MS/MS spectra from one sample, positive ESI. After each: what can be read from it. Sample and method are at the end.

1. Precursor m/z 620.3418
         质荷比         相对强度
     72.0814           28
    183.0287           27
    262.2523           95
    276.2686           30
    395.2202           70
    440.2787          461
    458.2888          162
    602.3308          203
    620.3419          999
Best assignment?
Likely formula C33H49NO10 ([M+H]+, ion C33H50NO10+). tR 313 s.
Peak formulas, by exact mass: 72.0814 = C4H10N+ | 183.0287 = C8H7O5+ | 262.2523 = C18H32N+ | 276.2686 = C19H34N+ | 440.2787 = C27H38NO4+ | 458.2888 = C27H40NO5+ | 602.3308 = C33H48NO9+ (H2O lost) | 620.3419 = precursor

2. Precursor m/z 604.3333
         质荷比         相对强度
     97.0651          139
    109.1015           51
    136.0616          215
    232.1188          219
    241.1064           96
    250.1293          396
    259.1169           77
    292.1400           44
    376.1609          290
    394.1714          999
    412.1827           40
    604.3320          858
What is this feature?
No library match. Formula candidates: C30H46N5O8+ (score 0.19, explains 97%). By mass alone: 136.0616 C5H6N5+, 109.1015 C8H13+, 97.0651 C6H9O+. tR 313 s.

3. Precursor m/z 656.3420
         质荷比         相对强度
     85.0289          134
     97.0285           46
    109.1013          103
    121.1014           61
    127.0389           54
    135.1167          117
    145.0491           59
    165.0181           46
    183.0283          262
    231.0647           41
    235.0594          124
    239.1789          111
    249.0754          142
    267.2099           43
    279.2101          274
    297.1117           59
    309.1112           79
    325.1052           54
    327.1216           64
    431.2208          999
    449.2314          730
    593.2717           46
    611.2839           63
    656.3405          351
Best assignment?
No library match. Formula candidates: C36H50NO10+ (score 0.66, explains 92%). Assuming C36H50NO10+: main product ions: 611.2839 C34H43O10+, 449.2314 C28H33O5+, 431.2208 C28H31O4+, 327.1216 C19H19O5+, 309.1112 C19H17O4+, 297.1117 C18H17O4+, 279.2101 C21H27+, 267.2099 C20H27+, 249.0754 C13H13O5+, 239.1789 C18H23+, 235.0594 C12H11O5+, 231.0647 C13H11O4+, 183.0283 C8H7O5+, 165.0181 C8H5O4+, 145.0491 C6H9O4+, 135.1167 C10H15+, 127.0389 C6H7O3+, 121.1014 C9H13+, 109.1013 C8H13+, 97.0285 C5H5O2+, 85.0289 C4H5O2+. tR 314 s.

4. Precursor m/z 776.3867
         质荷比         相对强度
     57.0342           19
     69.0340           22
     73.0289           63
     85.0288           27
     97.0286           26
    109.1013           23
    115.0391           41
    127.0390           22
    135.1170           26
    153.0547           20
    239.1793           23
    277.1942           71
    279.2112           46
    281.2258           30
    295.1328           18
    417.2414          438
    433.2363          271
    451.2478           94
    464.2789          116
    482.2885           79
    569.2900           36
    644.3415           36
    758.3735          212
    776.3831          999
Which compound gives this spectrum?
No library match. No confident formula. By mass alone: 135.1170 C10H15+, 127.0390 C6H7O3+, 115.0391 C5H7O3+, 109.1013 C8H13+, 97.0286 C5H5O2+, 85.0288 C4H5O2+. tR 314 s.

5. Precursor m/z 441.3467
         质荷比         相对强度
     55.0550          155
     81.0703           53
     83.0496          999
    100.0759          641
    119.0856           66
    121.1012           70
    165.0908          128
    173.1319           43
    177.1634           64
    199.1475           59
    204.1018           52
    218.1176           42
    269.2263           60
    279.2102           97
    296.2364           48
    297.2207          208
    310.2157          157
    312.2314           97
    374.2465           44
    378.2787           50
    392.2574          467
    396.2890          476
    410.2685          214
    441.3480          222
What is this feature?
Best ion formula, uncertain: C28H45N2O2+. tR 320 s.
Peak formulas, by exact mass: 55.0550 = C4H7+ | 81.0703 = C6H9+ | 83.0496 = C5H7O+ | 100.0759 = C5H10NO+ | 119.0856 = C9H11+ | 121.1012 = C9H13+ | 165.0908 = C10H13O2+ | 173.1319 = C13H17+ | 177.1634 = C13H21+ | 199.1475 = C15H19+ | 204.1018 = C12H14NO2+ | 218.1176 = C13H16NO2+ | 269.2263 = C20H29+ | 279.2102 = C21H27+ | 296.2364 = C21H30N+ | 297.2207 = C21H29O+ | 310.2157 = C21H28NO+ | 312.2314 = C21H30NO+ | 378.2787 = C26H36NO+ (C2H9NO lost) | 396.2890 = C26H38NO2+ (C2H7N lost) | 441.3480 = precursor

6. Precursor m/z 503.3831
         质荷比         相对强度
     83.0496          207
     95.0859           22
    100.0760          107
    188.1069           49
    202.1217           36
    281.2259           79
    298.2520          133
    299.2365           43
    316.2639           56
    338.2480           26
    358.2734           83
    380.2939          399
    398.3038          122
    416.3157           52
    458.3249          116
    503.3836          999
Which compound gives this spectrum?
The ion is C30H51N2O4+. tR 320 s.
Peak formulas, by exact mass: 83.0496 = C5H7O+ | 95.0859 = C7H11+ | 100.0760 = C5H10NO+ | 188.1069 = C12H14NO+ | 202.1217 = C13H16NO+ | 281.2259 = C21H29+ | 298.2520 = C21H32N+ | 299.2365 = C21H31O+ | 316.2639 = C21H34NO+ | 358.2734 = C23H36NO2+ | 416.3157 = C26H42NO3+ (C4H9NO lost) | 503.3836 = precursor

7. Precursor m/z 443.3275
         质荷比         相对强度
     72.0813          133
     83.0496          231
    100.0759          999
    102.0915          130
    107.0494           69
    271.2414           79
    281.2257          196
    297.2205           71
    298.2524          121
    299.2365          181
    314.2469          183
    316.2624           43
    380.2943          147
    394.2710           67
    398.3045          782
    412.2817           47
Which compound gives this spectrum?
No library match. Formula candidates: C27H43N2O3+ (score 0.12, explains 86%). By mass alone: 107.0494 C7H7O+, 102.0915 C5H12NO+, 100.0759 C5H10NO+, 83.0496 C5H7O+. tR 321 s.

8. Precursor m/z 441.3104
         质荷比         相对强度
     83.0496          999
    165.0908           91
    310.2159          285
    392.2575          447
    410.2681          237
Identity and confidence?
Likely formula C27H40N2O3 ([M+H]+, ion C27H41N2O3+). tR 321 s.
Peak formulas, by exact mass: 83.0496 = C5H7O+ | 165.0908 = C10H13O2+ | 310.2159 = C21H28NO+ | 392.2575 = C26H34NO2+ (CH7NO lost) | 410.2681 = C26H36NO3+ (CH5N lost)

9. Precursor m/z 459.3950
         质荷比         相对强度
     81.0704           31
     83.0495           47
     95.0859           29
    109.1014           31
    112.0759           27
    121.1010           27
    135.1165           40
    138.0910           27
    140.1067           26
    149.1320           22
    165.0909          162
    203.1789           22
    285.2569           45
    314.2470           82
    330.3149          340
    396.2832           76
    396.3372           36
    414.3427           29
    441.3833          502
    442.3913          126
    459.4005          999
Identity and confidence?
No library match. Formula candidates: C29H51N2O2+ (score 0.77, explains 84%). The first would be C29H50N2O2 as [M+H]+. Assuming C29H51N2O2+: fragment formulas: 441.3833 C29H49N2O+, 330.3149 C23H40N+, 314.2470 C21H32NO+, 285.2569 C21H33+, 203.1789 C15H23+, 165.0909 C10H13O2+, 149.1320 C11H17+, 140.1067 C8H14NO+, 138.0910 C8H12NO+, 135.1165 C10H15+, 121.1010 C9H13+, 112.0759 C6H10NO+, 109.1014 C8H13+, 95.0859 C7H11+, 83.0495 C5H7O+, 81.0704 C6H9+. tR 322 s.

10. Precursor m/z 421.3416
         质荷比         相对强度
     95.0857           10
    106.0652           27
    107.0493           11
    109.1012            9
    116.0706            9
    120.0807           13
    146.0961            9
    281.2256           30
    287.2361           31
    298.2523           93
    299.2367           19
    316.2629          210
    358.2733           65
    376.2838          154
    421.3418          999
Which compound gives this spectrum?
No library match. Formula candidates: C25H45N2O3+ (score 0.46, explains 80%). Precursor loses C2H7N to 376.2838. By mass alone: 120.0807 C8H10N+, 107.0493 C7H7O+, 106.0652 C7H8N+. tR 325 s.

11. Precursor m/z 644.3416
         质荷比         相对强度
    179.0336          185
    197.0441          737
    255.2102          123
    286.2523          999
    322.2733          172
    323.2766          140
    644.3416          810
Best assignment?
Best ion formula, uncertain: C35H50NO10+. tR 325 s.
Peak formulas, by exact mass: 179.0336 = C9H7O4+ | 197.0441 = C9H9O5+ | 255.2102 = C19H27+ | 286.2523 = C20H32N+ | 322.2733 = C20H36NO2+ | 644.3416 = precursor

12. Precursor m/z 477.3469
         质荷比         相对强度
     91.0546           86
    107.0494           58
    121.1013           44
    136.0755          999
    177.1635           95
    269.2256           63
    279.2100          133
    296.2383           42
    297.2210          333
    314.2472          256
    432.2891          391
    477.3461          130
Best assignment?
Best ion formula, uncertain: C31H45N2O2+. tR 326 s.
Peak formulas, by exact mass: 91.0546 = C7H7+ | 107.0494 = C7H7O+ | 121.1013 = C9H13+ | 136.0755 = C8H10NO+ | 177.1635 = C13H21+ | 269.2256 = C20H29+ | 279.2100 = C21H27+ | 297.2210 = C21H29O+ | 314.2472 = C21H32NO+ | 432.2891 = C29H38NO2+ (C2H7N lost) | 477.3461 = precursor

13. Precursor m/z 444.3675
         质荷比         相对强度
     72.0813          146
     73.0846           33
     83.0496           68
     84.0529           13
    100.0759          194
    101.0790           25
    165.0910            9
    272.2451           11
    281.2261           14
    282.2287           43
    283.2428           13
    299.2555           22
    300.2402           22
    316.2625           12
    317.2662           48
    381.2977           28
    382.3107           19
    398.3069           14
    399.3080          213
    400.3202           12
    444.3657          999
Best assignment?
The ion is C28H47N2O2+. What was isolated is the M+1 isotope of that ion. tR 327 s.

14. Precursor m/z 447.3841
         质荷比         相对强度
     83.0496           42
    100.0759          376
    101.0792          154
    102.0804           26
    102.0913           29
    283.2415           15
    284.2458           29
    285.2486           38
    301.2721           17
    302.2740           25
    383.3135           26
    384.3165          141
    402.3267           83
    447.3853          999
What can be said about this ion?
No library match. No confident formula. Precursor loses C2H7N to 402.3267. By mass alone: 102.0913 C5H12NO+, 100.0759 C5H10NO+. tR 327 s.

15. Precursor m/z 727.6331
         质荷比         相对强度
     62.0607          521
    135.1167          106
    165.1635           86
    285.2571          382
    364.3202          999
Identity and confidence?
The ion at 364.3202 would be the monomer if this is a proton-bound dimer. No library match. No confident formula. By mass alone: 165.1635 C12H21+, 135.1167 C10H15+. tR 330 s.

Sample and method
Organism or sample type: Sarcococca ruscifolia
Acquired on: Orbitrap Fusion
Setting: botanical garden, adult live plants
Material: stem
Dataset: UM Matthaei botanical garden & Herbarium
